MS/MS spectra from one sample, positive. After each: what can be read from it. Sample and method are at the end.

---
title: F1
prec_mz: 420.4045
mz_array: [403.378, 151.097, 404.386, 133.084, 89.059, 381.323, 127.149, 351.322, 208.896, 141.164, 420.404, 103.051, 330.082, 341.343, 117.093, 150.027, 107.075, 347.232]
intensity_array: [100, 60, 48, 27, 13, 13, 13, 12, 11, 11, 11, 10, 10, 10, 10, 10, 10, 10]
Ion formula probably C24H54NO4+. Elutes at 9.0 min.
Fragment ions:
  127.149 = C9H19+
  141.164 = C10H21+
  151.097 = C6H15O4+
  341.343 = C22H45O2+
  403.378 = C24H51O4+
  420.404 = C24H54NO4+ (precursor)
Ranked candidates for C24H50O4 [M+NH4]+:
  2-[2-(2-octadecoxyethoxy)ethoxy]ethanol, CCCCCCCCCCCCCCCCCCOCCOCCOCCO, p=45%
  none of these, p=55%

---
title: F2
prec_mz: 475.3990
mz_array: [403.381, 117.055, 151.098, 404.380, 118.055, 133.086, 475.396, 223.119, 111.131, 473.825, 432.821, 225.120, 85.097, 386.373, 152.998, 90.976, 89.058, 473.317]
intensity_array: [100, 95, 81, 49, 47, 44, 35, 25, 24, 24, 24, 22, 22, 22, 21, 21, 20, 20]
By mass alone: 89.058 C4H9O2+. Possible markers: 89.058 (polyethylene glycol unit). Formula candidates: C27H55O6+ (43% of fragment height). Elutes at 9.1 min.

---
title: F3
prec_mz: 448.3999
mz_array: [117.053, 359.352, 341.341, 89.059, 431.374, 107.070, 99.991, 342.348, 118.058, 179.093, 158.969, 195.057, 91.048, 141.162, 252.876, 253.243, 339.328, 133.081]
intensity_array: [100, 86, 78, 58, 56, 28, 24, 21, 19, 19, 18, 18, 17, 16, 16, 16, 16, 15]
Ion formula probably C25H54NO5+. Elutes at 9.1 min.
Fragment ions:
  107.070 = C4H11O3+
  117.053 = C5H9O3+
  141.162 = C10H21+
  179.093 = C7H15O5+
  339.328 = C22H43O2+
  341.341 = C22H45O2+
  359.352 = C22H47O3+
  431.374 = C25H51O5+

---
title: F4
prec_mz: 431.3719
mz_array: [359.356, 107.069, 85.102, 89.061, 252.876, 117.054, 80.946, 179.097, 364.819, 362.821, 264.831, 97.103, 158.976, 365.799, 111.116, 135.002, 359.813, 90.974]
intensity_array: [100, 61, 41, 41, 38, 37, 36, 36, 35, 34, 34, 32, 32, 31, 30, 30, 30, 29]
By mass alone: 117.054 C5H9O3+, 111.116 C8H15+, 107.069 C4H11O3+, 85.102 C6H13+. Elutes at 9.1 min.

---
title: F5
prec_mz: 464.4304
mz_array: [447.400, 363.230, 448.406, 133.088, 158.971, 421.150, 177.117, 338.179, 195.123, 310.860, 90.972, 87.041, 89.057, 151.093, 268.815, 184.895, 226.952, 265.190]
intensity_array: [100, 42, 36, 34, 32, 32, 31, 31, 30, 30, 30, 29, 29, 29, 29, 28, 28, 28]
Ion formula probably C26H58NO5+. Some main peaks are unassigned, so the spectrum may be mixed. Elutes at 9.1 min.

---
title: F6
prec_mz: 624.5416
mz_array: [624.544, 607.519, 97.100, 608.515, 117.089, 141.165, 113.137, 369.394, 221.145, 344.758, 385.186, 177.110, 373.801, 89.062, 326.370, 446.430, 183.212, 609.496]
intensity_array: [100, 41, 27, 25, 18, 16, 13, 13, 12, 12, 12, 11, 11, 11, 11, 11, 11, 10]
By mass alone: 141.165 C10H21+. Elutes at 9.5 min.

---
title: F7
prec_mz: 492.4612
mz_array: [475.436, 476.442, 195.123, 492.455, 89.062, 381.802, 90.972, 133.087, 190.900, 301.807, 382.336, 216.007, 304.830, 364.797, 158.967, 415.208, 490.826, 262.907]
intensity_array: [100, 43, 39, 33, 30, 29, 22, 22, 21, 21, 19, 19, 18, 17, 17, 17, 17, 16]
Precursor loses NH3 to 475.436. Elutes at 9.5 min.

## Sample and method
Study organism: Homo sapiens
Mass spectrometer: maXis
Study design: Personal beauty products brought in by volunteers were analysed by LC-MS/MS to catalogue ingredients that later appear on skin. The products were sampled before the study (T0) and when volunteers returned to their normal routine (weeks 7-9). Each run is one product from one volunteer.
Method: UPLC-Q-TOF maXis positive mode
Material: personal beauty product
Project: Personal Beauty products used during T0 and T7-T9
